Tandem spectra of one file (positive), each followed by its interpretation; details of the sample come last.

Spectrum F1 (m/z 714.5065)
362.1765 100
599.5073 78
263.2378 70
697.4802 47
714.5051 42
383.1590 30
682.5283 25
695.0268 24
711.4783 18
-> Fragment formulas: 697.4802 C39H70O8P+, 383.1590 C19H28O6P+. Tentative composition C39H73NO8P+. Estimated probability 0.72. Eluted at 10.5 min.

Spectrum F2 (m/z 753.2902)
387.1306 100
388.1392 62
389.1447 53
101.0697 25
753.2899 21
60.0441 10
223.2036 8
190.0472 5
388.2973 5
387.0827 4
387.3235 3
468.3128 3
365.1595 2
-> By mass alone: 101.0697 C4H9N2O+, 60.0441 C2H6NO+. Eluted at 10.6 min.

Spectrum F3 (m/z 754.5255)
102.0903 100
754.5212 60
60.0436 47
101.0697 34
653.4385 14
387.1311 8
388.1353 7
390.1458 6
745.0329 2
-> By mass alone: 101.0697 C4H9N2O+, 60.0436 C2H6NO+. Eluted at 10.6 min.

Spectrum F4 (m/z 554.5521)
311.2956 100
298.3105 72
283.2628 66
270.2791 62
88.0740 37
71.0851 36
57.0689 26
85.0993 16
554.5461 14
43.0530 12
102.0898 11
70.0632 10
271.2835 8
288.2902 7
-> Fragments: 298.3105 C19H40NO+, 288.2902 C17H38NO2+, 283.2628 C18H35O2+, 270.2791 C17H36NO+, 71.0851 C5H11+, 57.0689 C4H9+. Ion formula C35H72NO3+; adduct and structure open. Estimated probability 0.99. Eluted at 10.7 min.

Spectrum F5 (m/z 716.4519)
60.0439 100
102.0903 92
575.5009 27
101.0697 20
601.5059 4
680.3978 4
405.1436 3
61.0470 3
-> By mass alone: 101.0697 C4H9N2O+, 60.0439 C2H6NO+. Eluted at 10.7 min.

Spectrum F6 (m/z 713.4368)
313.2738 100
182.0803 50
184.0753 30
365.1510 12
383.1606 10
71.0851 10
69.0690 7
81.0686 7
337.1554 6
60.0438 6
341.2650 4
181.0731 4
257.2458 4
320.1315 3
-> By mass alone: 71.0851 C5H11+, 69.0690 C5H9+, 60.0438 C2H6NO+. Eluted at 10.7 min.

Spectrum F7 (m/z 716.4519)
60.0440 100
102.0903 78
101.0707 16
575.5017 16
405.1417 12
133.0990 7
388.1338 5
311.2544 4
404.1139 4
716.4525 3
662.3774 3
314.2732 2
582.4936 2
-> By mass alone: 101.0707 C4H9N2O+, 60.0440 C2H6NO+. Eluted at 10.7 min.

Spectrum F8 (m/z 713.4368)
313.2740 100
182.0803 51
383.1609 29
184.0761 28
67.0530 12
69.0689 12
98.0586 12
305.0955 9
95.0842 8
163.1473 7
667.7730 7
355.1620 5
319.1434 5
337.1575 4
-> By mass alone: 163.1473 C12H19+, 69.0689 C5H9+. Eluted at 10.8 min.

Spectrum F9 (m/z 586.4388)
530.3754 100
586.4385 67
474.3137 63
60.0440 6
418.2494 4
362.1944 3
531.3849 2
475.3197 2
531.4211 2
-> Ion C36H61NO3P+, likely [M+H]+ of C36H60NO3P; structure open. Likely class: Benzene and substituted derivatives. A better scan would help confirm this. Estimated probability 0.77. Eluted at 10.8 min.
Candidates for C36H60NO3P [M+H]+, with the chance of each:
- CCCCN(CCCC)P(=O)(Oc1ccc(C(C)(C)C)cc1C(C)(C)C)Oc1ccc(C(C)(C)C)cc1C(C)(C)C (in silico) 0.09
- CC(C)(C)c1cc(C(C)(C)C)c(OP(N)(=O)Oc2c(C(C)(C)C)cc(C(C)(C)C)cc2C(C)(C)C)c(C(C)(C)C)c1 (in silico) 0.03
- not listed 0.88

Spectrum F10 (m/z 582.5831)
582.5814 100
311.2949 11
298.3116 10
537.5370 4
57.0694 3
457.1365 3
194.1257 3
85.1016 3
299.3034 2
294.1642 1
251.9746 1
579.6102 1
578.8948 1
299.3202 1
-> Fragment formulas: 311.2949 C20H39O2+, 57.0694 C4H9+. Tentative composition C37H76NO3+. Eluted at 10.8 min.

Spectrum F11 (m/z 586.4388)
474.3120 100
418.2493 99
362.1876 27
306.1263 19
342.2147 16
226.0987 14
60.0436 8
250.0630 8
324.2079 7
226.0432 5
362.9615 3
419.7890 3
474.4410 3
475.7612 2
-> Fragment formulas: 474.3120 C28H45NO3P+, 418.2493 C24H37NO3P+, 362.1876 C20H29NO3P+. Ion C36H61NO3P+, likely [M+H]+ of C36H60NO3P; structure open. Likely class: Benzene and substituted derivatives. Estimated probability 0.79. Eluted at 10.8 min.
Candidates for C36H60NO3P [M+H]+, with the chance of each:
- CCCCN(CCCC)P(=O)(Oc1ccc(C(C)(C)C)cc1C(C)(C)C)Oc1ccc(C(C)(C)C)cc1C(C)(C)C (in silico) 0.11
- CC(C)(C)c1cc(C(C)(C)C)c(OP(N)(=O)Oc2c(C(C)(C)C)cc(C(C)(C)C)cc2C(C)(C)C)c(C(C)(C)C)c1 (in silico) 0.03
- not listed 0.86

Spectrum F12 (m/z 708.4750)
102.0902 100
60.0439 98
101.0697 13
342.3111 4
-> By mass alone: 101.0697 C4H9N2O+, 60.0439 C2H6NO+. Eluted at 10.9 min.

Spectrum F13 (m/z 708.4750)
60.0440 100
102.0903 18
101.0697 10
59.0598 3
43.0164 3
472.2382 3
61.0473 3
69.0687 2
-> By mass alone: 101.0697 C4H9N2O+, 60.0440 C2H6NO+. Eluted at 10.9 min.

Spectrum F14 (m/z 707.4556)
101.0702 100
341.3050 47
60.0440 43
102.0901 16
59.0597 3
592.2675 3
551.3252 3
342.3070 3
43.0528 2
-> By mass alone: 101.0702 C4H9N2O+, 60.0440 C2H6NO+. Eluted at 10.9 min.

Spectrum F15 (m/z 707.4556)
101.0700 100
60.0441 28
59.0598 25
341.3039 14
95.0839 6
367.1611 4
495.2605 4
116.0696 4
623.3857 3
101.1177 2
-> By mass alone: 101.0700 C4H9N2O+, 60.0441 C2H6NO+, 59.0598 C2H7N2+. Eluted at 10.9 min.

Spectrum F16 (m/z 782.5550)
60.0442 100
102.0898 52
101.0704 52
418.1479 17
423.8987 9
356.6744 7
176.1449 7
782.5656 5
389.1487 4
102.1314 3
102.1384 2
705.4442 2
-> By mass alone: 101.0704 C4H9N2O+, 60.0442 C2H6NO+. Eluted at 10.9 min.

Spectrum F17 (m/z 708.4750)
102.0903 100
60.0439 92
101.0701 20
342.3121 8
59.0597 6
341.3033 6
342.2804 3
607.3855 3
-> By mass alone: 101.0701 C4H9N2O+, 60.0439 C2H6NO+, 59.0597 C2H7N2+. Eluted at 10.9 min.

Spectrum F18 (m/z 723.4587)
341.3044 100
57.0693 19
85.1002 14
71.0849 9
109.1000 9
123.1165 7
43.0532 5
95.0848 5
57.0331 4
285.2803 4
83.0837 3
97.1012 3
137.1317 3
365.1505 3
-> By mass alone: 123.1165 C9H15+, 109.1000 C8H13+, 85.1002 C6H13+, 71.0849 C5H11+, 57.0693 C4H9+. Eluted at 10.9 min.

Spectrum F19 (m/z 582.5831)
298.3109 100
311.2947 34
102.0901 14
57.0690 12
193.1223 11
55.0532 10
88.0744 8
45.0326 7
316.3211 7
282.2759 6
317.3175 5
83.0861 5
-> Main product ions: 311.2947 C20H39O2+, 298.3109 C19H40NO+, 102.0901 C5H12NO+, 57.0690 C4H9+. Ion C37H76NO3+, likely [M+H]+ of C37H75NO3; structure open. Likely class: Fatty Acyls. Estimated probability 0.83. Eluted at 10.9 min.
Candidates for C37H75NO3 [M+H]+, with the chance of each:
- CCCCCCCCCCCCCCCCCC(=O)OCCN(CCO)CCCCCCCCCCCCCCC (in silico) 0.13
- not listed 0.87

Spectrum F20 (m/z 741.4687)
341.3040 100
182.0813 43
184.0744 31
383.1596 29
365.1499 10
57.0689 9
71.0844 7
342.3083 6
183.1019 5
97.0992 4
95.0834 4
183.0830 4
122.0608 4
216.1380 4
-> By mass alone: 71.0844 C5H11+, 57.0689 C4H9+. Eluted at 10.9 min.

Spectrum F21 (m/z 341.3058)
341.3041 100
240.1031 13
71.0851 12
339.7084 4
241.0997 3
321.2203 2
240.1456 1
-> Ion formula C21H41O3+; adduct and structure open. A better scan would help confirm this. Eluted at 10.9 min.

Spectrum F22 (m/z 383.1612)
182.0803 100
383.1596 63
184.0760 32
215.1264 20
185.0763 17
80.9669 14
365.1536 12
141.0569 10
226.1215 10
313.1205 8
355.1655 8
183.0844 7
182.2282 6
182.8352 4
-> Ranked ion formulas (unconfirmed): C13H27N4O7S+ 0.09. Eluted at 10.9 min.

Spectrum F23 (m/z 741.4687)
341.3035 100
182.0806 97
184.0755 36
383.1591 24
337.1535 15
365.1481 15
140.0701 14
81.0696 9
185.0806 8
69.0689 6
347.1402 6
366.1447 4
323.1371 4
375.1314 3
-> By mass alone: 81.0696 C6H9+, 69.0689 C5H9+. Eluted at 11.0 min.

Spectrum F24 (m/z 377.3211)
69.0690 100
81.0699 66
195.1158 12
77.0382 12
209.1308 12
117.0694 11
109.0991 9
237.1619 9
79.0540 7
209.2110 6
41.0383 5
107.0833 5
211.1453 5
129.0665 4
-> Assigned ions: 195.1158 C15H15+, 81.0699 C6H9+, 77.0382 C6H5+, 69.0690 C5H9+. Tentative composition C28H41+. Estimated probability 0.75. Eluted at 11.0 min.

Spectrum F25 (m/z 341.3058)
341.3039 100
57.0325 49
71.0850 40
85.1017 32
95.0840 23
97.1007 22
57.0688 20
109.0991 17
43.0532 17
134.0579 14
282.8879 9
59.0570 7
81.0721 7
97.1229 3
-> Tentative composition C21H41O3+. May be an in-source fragment. Estimated probability 0.53. Eluted at 11.0 min.

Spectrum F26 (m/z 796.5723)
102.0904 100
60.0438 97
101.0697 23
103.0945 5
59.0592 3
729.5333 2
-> By mass alone: 101.0697 C4H9N2O+, 60.0438 C2H6NO+. Eluted at 11.0 min.

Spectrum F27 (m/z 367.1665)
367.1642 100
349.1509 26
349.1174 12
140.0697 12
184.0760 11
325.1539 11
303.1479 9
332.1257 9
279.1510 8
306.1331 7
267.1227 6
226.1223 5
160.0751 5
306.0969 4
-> Precursor loses H2O + NH3 to 332.1257, C2H2O to 325.1539, CH2O2 + H2O to 303.1479. Eluted at 11.0 min.

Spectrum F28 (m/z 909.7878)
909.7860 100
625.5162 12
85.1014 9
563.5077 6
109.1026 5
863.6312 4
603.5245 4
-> Tentative composition C57H106NaO6+. Eluted at 11.0 min.

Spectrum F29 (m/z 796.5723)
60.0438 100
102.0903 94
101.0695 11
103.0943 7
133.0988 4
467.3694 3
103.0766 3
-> By mass alone: 101.0695 C4H9N2O+, 60.0438 C2H6NO+. Eluted at 11.0 min.

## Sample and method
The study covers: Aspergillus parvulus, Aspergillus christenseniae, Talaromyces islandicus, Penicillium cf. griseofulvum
Instrument: 6545 Q-TOF LC/MS
Study: Production of fungal quinones - problems and prospects MS data
